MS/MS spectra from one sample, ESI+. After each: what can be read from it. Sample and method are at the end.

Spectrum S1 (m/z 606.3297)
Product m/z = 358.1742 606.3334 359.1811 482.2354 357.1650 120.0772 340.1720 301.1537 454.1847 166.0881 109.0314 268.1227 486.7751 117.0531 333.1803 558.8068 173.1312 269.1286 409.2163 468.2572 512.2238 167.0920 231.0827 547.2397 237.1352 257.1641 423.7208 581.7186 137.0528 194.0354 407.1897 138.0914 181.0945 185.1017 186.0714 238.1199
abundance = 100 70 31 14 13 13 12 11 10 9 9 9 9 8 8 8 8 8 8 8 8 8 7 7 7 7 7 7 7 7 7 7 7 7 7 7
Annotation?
Fragments with one fitting formula: 138.0914 C8H12NO+, 117.0531 C5H9O3+. It comes off at 175 s.

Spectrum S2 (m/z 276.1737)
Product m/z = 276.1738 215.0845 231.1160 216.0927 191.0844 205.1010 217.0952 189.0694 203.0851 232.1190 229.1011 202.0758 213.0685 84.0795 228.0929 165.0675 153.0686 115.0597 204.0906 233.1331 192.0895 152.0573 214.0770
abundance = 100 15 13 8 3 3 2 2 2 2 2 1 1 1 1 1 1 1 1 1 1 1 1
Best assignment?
Composition C20H22N+; not identified further. Class: Dibenzocycloheptenes. It comes off at 186 s.
Peak assignments: 276.1738: precursor | 233.1331: C18H17+ | 231.1160: C18H15+ | 205.1010: C16H13+ | 203.0851: C16H11+ | 191.0844: C15H11+ | 189.0694: C15H9+ | 165.0675: C13H9+ | 153.0686: C12H9+ | 84.0795: C5H10N+

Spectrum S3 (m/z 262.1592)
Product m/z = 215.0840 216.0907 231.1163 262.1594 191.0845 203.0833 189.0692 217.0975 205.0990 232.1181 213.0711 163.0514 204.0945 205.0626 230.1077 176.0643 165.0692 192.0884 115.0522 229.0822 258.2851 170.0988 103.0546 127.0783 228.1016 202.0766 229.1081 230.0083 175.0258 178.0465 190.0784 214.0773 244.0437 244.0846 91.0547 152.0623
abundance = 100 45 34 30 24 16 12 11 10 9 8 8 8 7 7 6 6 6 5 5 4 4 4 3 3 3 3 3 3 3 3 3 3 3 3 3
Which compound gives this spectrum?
Composition C19H20N+; not identified further. Class: Dibenzocycloheptenes. It comes off at 182 s.
Peak assignments: 262.1594: precursor | 231.1163: C18H15+ | 205.0990: C16H13+ | 203.0833: C16H11+ | 191.0845: C15H11+ | 189.0692: C15H9+ | 165.0692: C13H9+ | 115.0522: C9H7+

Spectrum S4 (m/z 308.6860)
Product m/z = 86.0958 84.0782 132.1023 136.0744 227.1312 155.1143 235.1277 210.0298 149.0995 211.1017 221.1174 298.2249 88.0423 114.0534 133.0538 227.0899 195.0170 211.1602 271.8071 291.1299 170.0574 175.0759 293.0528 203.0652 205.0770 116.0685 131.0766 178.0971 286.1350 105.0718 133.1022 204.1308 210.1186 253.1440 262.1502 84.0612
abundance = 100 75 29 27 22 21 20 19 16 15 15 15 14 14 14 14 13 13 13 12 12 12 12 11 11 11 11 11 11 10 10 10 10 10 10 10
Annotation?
Fragments with one fitting formula: 86.0958 C5H12N+. Possible markers: 86.0958 (leucine or isoleucine immonium). It comes off at 131 s.

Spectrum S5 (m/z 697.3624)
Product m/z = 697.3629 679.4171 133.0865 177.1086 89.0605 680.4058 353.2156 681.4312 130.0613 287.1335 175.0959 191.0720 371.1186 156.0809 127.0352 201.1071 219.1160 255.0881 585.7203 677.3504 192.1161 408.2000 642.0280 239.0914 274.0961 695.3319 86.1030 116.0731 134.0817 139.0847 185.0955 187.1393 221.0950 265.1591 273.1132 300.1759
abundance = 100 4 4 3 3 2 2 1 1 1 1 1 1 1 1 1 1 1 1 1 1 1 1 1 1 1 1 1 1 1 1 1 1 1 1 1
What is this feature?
Composition C30H58NaO16+; not identified further. This ion alone may not settle the call. It comes off at 157 s.

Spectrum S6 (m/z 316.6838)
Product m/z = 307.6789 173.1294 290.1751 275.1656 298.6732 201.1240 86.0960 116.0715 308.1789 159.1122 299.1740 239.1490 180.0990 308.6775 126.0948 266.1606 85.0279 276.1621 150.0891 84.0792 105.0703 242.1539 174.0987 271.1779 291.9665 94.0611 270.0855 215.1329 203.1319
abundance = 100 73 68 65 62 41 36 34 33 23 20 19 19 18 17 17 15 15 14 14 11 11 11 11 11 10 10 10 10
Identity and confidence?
Mass differences fit H2O to 298.6732. Fragments with one fitting formula: 105.0703 C8H9+, 86.0960 C5H12N+, 85.0279 C4H5O2+, 84.0792 C5H10N+. Possible markers: 86.0960 (leucine or isoleucine immonium). It comes off at 134 s.

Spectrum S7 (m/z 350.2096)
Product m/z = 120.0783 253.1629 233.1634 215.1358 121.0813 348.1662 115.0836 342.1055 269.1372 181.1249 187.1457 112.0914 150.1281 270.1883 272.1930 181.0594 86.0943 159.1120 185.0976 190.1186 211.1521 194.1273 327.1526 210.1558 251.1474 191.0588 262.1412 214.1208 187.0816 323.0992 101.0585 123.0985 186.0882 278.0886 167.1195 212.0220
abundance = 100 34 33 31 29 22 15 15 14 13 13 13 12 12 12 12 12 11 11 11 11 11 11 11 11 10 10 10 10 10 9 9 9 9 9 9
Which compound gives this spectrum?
Ion formula probably C18H28N3O4+. This scan alone may not settle the call. It comes off at 144 s.

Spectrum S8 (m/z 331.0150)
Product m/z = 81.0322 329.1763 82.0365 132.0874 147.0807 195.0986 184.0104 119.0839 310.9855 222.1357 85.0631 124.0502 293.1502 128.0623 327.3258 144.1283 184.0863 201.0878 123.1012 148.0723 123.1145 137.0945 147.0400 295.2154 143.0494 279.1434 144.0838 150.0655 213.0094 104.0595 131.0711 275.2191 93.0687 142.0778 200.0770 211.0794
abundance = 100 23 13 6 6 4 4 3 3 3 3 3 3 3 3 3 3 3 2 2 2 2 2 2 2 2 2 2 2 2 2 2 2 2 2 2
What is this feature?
Likely formula C12H11ClN2O5S ([M+H]+, ion C12H12ClN2O5S+). Class: Benzene and substituted derivatives. It comes off at 180 s.
Peak assignments: 147.0807: C10H11O+ | 81.0322: C5H5O+

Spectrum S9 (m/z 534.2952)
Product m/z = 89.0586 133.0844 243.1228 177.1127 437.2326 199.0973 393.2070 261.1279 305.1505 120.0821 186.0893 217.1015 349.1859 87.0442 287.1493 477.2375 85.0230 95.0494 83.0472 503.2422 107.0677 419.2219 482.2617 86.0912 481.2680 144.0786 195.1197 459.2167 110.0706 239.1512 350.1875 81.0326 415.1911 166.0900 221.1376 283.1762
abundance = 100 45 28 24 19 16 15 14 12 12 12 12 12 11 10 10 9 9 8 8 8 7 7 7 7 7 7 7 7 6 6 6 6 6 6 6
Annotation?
Fragments with one fitting formula: 89.0586 C4H9O2+, 87.0442 C4H7O2+. Possible markers: 89.0586 (polyethylene glycol unit). It comes off at 160 s.

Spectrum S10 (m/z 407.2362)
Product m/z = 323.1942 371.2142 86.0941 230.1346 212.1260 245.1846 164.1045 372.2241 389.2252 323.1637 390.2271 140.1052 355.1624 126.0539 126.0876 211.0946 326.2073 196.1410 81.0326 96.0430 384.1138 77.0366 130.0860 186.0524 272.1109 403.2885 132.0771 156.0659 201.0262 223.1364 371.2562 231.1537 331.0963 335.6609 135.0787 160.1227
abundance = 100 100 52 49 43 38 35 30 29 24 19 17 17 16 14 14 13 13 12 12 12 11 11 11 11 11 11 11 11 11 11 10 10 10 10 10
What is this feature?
Mass differences fit H2O to 389.2252, HCl to 371.2562, 2 H2O to 371.2142, C6H10O5 to 245.1846. It comes off at 132 s.

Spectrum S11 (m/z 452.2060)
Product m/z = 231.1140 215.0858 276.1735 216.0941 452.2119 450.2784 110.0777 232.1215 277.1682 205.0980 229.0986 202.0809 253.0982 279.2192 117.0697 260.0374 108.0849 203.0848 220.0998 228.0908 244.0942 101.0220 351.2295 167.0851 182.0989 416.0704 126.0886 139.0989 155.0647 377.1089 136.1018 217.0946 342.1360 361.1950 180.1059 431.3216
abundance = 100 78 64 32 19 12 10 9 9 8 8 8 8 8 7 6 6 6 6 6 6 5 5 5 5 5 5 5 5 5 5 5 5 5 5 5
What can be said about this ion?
Ion formula probably C26H30NO6+. It comes off at 173 s.
Possible structures for C26H29NO6 [M+H]+ (probability): 0.20 C[N+](C)(CCC=C1c2ccccc2C=Cc2ccccc21)C1OC(C(=O)[O-])C(O)C(O)C1O | 0.80 none of these
Peak assignments: 276.1735: C20H22N+ | 244.0942: C14H14NO3+ | 231.1140: C18H15+ | 229.0986: C18H13+ | 215.0858: C17H11+ | 203.0848: C16H11+ | 167.0851: C13H11+ | 117.0697: C9H9+ | 101.0220: C4H5O3+

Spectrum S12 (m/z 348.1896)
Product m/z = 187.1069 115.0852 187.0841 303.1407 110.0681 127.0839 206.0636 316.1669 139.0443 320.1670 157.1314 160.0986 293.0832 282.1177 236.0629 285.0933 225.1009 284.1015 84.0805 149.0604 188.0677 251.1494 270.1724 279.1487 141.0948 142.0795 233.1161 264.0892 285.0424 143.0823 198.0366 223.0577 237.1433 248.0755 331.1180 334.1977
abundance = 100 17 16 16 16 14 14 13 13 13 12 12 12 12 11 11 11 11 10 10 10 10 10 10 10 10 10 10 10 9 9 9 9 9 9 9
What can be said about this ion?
Fragments with one fitting formula: 115.0852 C5H11N2O+, 84.0805 C5H10N+. It comes off at 137 s.

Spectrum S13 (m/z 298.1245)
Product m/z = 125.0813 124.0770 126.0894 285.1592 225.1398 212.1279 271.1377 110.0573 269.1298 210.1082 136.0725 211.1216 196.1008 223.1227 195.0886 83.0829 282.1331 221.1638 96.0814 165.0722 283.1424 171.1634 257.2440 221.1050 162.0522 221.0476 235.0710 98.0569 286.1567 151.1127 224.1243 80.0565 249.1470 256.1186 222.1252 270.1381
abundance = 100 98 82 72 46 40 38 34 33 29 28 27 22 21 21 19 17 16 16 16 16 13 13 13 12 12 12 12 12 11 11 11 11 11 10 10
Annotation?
Mass differences fit C2H2O3 to 224.1243, C6H10O5 to 136.0725. Fragments with one fitting formula: 96.0814 C6H10N+. It comes off at 171 s.

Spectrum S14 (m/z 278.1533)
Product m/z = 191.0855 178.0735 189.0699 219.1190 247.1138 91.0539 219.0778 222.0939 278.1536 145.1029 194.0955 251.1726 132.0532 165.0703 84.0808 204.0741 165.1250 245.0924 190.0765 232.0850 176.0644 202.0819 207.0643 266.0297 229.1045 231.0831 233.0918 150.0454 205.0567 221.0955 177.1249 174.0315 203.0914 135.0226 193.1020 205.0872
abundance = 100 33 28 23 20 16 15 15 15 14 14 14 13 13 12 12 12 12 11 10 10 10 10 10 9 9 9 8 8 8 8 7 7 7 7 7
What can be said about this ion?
Ion formula probably C19H20NO+. It comes off at 173 s.
Peak assignments: 278.1536: precursor | 221.0955: C16H13O+ | 219.0778: C16H11O+ | 194.0955: C14H12N+ | 191.0855: C15H11+ | 189.0699: C15H9+ | 165.0703: C13H9+ | 91.0539: C7H7+ | 84.0808: C5H10N+

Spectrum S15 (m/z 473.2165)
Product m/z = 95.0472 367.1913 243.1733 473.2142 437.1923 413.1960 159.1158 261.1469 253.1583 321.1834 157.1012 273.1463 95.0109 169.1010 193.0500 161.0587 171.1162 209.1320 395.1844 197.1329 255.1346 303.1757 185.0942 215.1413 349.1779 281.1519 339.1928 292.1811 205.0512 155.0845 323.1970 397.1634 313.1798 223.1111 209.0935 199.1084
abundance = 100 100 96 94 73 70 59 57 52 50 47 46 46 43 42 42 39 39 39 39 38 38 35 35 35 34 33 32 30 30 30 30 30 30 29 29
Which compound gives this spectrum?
Ion formula probably C26H33O8+. This scan alone may not settle the call. It comes off at 199 s.
Peak assignments: 473.2142: precursor | 437.1923: C26H29O6+ | 413.1960: C24H29O6+ | 397.1634: C23H25O6+ | 395.1844: C24H27O5+ | 367.1913: C23H27O4+ | 349.1779: C23H25O3+ | 339.1928: C22H27O3+ | 323.1970: C22H27O2+ | 321.1834: C22H25O2+ | 313.1798: C20H25O3+ | 281.1519: C19H21O2+ | 273.1463: C17H21O3+ | 261.1469: C16H21O3+ | 255.1346: C17H19O2+ | 253.1583: C18H21O+ | 243.1733: C17H23O+ | 223.1111: C16H15O+ | 215.1413: C15H19O+ | 209.1320: C16H17+ | 209.0935: C15H13O+ | 197.1329: C15H17+ | 193.0500: C10H9O4+ | 185.0942: C13H13O+ | 171.1162: C13H15+ | 169.1010: C13H13+ | 161.0587: C10H9O2+ | 159.1158: C12H15+ | 157.1012: C12H13+ | 155.0845: C12H11+ | 95.0472: C6H7O+ | 95.0109: C5H3O2+

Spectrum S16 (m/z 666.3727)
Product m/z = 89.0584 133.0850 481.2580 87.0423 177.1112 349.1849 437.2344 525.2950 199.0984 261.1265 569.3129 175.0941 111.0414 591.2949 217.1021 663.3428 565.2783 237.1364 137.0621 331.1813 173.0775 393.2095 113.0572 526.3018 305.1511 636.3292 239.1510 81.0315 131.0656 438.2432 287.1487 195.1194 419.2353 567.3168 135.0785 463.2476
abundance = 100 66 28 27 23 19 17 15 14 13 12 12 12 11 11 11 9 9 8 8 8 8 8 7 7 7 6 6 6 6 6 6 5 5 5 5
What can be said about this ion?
Fragments with one fitting formula: 89.0584 C4H9O2+, 87.0423 C4H7O2+. Possible markers: 89.0584 (polyethylene glycol unit). It comes off at 165 s.

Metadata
Organism or sample type: Homo sapiens
Acquired on: maXis
Study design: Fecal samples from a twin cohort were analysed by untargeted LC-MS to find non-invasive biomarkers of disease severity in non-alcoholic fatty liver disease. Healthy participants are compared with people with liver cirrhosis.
Sample metadata: clinical group: healthy; material: feces; method: reverse phase C18, ESI positive, maXis II; extract: methanol-water (1:1)
Dataset: twin study
MassIVE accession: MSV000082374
